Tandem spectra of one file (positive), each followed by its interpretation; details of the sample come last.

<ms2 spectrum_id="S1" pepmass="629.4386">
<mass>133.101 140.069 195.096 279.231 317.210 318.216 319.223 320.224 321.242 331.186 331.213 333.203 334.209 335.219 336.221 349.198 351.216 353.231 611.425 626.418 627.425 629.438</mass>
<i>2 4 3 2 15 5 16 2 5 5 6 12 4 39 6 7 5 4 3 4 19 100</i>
<ion>"C10H13+" "" "" "C18H31O2+" "C20H29O3+" "" "C18H32NaO3+" "" "C20H33O3+" "" "" "C18H30NaO4+" "" "C18H32NaO4+" "" "C18H30NaO5+" "C20H31O5+" "" "" "" "" "precursor"</ion>
</ms2>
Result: C36H62NaO7+; most likely C36H62O7 as [M+Na]+. No structure assigned. Confidence 0.72. Eluted at 8.9 min.

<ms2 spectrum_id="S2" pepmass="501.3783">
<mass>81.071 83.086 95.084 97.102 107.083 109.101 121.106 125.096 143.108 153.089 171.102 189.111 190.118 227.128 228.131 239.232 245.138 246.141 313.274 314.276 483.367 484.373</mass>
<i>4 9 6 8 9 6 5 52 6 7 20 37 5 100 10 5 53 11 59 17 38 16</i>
<ion>"" "" "" "C7H13+" "" "C8H13+" "" "C8H13O+" "" "" "C9H15O3+" "" "" "C12H19O4+" "" "" "C12H21O5+" "" "C19H37O3+" "" "C28H51O6+" ""</ion>
</ms2>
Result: Best ion formula, uncertain: C28H53O7+. Eluted at 9.1 min.

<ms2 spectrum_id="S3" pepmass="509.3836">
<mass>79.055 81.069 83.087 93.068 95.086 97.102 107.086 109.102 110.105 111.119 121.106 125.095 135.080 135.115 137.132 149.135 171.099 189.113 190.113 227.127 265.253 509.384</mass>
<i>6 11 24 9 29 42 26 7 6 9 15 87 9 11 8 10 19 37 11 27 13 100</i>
<ion>"C6H7+" "C6H9+" "" "" "C7H11+" "" "C8H11+" "C8H13+" "" "" "" "C8H13O+" "C9H11O+" "" "C10H17+" "" "" "" "" "C12H19O4+" "C18H33O+" "precursor"</ion>
</ms2>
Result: Best ion formula, uncertain: C30H53O6+. Confidence 0.59. Eluted at 9.2 min.

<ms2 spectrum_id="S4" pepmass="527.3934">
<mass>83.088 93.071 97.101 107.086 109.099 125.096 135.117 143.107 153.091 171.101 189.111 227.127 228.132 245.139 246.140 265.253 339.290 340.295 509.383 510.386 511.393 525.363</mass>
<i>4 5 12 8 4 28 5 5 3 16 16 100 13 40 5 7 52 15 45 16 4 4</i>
<ion>"" "" "C7H13+" "C8H11+" "" "C8H13O+" "C10H15+" "C8H15O2+" "" "C9H15O3+" "" "C12H19O4+" "" "C12H21O5+" "" "C18H33O+" "C21H39O3+" "" "C30H53O6+" "" "" ""</ion>
</ms2>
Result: Best ion formula, uncertain: C30H55O7+. Eluted at 9.2 min.

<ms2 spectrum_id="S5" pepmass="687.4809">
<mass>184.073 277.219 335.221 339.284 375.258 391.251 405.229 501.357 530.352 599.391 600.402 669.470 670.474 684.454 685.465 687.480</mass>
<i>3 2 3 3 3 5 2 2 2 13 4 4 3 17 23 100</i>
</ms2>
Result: Best ion formula, uncertain: C39H68NaO8+. Eluted at 9.3 min.

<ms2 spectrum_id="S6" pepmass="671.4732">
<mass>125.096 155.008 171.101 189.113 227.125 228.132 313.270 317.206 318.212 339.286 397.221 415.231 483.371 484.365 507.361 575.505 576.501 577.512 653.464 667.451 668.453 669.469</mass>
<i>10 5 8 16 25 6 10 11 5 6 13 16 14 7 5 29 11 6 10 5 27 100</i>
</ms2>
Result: The ion is C37H67O10+. Another ion of the same compound would help confirm this. Some main peaks are unassigned, so the spectrum may be mixed. Eluted at 9.6 min.

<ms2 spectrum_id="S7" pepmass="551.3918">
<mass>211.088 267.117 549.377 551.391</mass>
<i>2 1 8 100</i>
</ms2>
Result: Best ion formula, uncertain: C30H56NaO7+. Eluted at 9.6 min.

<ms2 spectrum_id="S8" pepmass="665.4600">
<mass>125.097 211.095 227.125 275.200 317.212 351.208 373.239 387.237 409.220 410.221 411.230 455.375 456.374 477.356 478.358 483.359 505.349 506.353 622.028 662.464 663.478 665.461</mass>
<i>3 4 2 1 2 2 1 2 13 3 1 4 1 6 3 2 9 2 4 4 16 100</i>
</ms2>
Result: The ion is C36H66NaO9+. Eluted at 9.6 min.

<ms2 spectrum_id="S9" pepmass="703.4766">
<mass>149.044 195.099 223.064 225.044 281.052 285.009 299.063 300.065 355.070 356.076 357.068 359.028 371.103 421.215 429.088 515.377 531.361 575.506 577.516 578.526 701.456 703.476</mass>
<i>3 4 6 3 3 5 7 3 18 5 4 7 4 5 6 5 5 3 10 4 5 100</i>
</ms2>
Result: No confident formula. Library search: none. Eluted at 10.0 min.

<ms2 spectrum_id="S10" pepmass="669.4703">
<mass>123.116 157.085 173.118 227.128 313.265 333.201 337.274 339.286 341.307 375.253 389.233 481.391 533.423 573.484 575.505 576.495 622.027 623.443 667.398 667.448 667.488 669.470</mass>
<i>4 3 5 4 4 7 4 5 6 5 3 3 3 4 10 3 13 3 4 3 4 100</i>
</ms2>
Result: Fragments with one fitting formula: 123.116 C9H15+. No confident formula. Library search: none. Eluted at 10.1 min.

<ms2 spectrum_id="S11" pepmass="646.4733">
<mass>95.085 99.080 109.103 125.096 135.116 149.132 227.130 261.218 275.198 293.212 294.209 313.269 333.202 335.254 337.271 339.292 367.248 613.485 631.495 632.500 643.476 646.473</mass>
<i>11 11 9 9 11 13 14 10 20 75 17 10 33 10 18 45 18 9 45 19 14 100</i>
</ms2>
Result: Fragments with one fitting formula: 149.132 C11H17+, 135.116 C10H15+, 125.096 C8H13O+, 99.080 C6H11O+, 95.085 C7H11+. No confident formula. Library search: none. Eluted at 10.5 min.

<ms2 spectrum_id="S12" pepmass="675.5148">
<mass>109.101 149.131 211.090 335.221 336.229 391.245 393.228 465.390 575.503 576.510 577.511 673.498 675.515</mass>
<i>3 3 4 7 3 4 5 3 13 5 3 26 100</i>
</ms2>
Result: C39H72NaO7+; most likely C39H72O7 as [M+Na]+. No structure assigned. Eluted at 10.8 min.

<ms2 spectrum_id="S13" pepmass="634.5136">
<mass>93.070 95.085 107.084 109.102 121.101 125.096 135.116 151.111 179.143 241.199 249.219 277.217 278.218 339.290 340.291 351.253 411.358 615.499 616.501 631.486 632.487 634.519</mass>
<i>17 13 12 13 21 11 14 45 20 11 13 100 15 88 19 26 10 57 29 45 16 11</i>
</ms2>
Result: Best ion formula, uncertain: C39H69O6+. The selected precursor is its M+1 isotope peak. Confidence 0.68. Eluted at 10.9 min.

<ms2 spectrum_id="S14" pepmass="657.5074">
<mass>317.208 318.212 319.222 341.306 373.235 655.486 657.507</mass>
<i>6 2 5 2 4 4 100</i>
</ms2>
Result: C39H70NaO6+; most likely C39H70O6 as [M+Na]+. No structure assigned. Eluted at 11.3 min.

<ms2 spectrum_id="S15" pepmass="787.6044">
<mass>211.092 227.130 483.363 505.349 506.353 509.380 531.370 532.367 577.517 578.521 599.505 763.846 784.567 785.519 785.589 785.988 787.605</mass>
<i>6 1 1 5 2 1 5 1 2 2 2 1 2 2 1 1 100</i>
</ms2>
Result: Best ion formula, uncertain: C44H85NO8P+. The selected precursor is its M+1 isotope peak. Eluted at 13.0 min.

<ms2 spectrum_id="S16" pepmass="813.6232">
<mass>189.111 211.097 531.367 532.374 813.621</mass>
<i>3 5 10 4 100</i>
<ion>"C9H17O4+" "C11H15O4+" "C32H51O6+" "C32H52O6+•" "precursor"</ion>
</ms2>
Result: Best ion formula, uncertain: C50H85O8+. Confidence 0.78. Eluted at 13.0 min.

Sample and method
Source given for the study: food metagenome
Acquired on: maXis
Setting: solid material, frozen
Extract: ethanol-water (19:1)
Method: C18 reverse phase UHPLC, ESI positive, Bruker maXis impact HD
Food category: food_source_complex
Material: Grain_mixtures_zoo_foods_soy_base
Data set: GFOP - Food - Beverage - Data set 1
